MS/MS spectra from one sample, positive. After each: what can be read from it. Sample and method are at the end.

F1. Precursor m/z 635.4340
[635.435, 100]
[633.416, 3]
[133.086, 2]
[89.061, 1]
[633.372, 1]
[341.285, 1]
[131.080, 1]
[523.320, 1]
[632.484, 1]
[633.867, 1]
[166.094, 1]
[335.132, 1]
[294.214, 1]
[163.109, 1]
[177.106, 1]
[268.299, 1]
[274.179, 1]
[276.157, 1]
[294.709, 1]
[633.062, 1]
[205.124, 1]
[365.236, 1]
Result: Composition C31H64NaO11+; not identified further. This ion alone may not settle the call. RT 6.0 min.

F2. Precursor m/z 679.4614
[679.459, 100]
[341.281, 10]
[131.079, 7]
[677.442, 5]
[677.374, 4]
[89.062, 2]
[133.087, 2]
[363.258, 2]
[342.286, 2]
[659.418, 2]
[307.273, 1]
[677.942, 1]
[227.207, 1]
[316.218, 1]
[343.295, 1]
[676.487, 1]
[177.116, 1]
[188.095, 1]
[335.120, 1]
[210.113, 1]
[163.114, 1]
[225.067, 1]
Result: Ion formula probably C33H68NaO12+. This ion alone may not settle the call. RT 6.0 min.

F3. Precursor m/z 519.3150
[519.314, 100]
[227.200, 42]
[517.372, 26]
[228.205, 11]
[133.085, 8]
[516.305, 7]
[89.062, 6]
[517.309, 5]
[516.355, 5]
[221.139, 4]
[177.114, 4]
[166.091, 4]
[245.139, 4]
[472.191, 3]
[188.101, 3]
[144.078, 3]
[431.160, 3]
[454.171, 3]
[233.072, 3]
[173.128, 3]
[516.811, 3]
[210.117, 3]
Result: No annotation. RT 6.0 min.

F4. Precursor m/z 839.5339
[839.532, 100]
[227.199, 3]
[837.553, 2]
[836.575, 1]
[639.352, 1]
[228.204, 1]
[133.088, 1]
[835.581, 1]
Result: Ion formula probably C40H80NaO16+. This ion alone may not settle the call. RT 6.1 min.

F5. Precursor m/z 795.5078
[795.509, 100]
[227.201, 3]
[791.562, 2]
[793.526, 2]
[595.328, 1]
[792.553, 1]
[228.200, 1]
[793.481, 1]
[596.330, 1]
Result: Composition C38H76NaO15+; not identified further. This ion alone may not settle the call. RT 6.1 min.

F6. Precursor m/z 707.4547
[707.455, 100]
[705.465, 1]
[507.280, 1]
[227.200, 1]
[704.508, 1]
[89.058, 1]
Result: Ion formula probably C34H68NaO13+. This scan alone may not settle the call. RT 6.1 min.

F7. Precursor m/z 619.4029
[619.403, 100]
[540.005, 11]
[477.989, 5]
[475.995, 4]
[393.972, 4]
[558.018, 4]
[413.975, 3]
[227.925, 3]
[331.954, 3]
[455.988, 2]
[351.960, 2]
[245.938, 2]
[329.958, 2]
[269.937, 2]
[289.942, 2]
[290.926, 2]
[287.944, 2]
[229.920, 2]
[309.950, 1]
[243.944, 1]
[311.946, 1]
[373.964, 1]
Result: Ion formula probably C30H60NaO11+. This scan alone may not settle the call. RT 6.1 min.

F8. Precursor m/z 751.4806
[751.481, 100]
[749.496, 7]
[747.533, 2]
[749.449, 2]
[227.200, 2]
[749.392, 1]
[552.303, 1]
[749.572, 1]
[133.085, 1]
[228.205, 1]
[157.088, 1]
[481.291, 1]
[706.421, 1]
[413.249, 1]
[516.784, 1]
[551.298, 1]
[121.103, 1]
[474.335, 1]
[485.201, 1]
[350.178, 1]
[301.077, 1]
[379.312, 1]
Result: Ion formula probably C36H72NaO14+. This scan alone may not settle the call. RT 6.1 min.

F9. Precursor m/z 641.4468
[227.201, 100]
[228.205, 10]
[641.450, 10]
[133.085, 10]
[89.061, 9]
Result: Ion formula probably C32H65O12+. This ion alone may not settle the call. Estimated probability 0.79. RT 6.1 min.
Peaks:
641.450: precursor
227.201: C14H27O2+
89.061: C4H9O2+

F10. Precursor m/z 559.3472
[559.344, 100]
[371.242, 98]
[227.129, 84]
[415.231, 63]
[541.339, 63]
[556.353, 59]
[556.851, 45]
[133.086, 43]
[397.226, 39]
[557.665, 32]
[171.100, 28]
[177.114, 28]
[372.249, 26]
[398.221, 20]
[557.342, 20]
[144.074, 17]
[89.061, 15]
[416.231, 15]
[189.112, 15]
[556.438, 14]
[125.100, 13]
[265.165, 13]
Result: Mass differences fit H2O to 541.339. RT 6.2 min.

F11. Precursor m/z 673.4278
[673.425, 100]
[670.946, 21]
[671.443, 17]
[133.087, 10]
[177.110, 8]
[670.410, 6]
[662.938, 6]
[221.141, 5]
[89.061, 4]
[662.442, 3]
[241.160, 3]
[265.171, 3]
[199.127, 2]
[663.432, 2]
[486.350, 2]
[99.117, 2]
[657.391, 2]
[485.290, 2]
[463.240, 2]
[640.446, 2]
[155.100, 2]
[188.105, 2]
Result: Low-mass fragments fit 99.117 C7H15+. RT 6.2 min.

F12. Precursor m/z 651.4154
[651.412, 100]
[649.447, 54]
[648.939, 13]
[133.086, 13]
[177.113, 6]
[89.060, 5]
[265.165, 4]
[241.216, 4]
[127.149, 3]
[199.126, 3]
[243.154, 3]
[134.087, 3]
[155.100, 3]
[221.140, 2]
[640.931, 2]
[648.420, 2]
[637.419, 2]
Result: Low-mass fragments fit 89.060 C4H9O2+. RT 6.2 min.

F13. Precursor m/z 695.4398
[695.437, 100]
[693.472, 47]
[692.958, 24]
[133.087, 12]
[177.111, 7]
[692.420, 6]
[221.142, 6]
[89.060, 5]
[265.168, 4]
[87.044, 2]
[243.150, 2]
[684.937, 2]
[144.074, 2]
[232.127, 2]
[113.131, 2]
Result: Low-mass fragments fit 89.060 C4H9O2+, 87.044 C4H7O2+. RT 6.2 min.

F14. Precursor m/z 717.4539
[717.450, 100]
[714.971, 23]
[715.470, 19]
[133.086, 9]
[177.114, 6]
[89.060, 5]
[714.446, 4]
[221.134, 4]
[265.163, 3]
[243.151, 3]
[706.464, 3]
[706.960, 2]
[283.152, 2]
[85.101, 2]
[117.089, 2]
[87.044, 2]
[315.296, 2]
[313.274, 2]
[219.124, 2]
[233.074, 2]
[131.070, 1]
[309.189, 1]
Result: Low-mass fragments fit 131.070 C6H11O3+, 89.060 C4H9O2+, 87.044 C4H7O2+, 85.101 C6H13+. Often a marker: 89.060 (polyethylene glycol unit); isomers are possible. RT 6.2 min.

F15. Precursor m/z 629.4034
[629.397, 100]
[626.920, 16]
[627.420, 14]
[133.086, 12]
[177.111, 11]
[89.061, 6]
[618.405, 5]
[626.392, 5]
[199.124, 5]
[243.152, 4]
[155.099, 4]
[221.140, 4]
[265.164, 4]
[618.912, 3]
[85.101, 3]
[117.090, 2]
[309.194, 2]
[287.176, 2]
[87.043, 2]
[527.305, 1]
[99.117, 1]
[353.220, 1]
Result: Low-mass fragments fit 99.117 C7H15+, 85.101 C6H13+. RT 6.2 min.
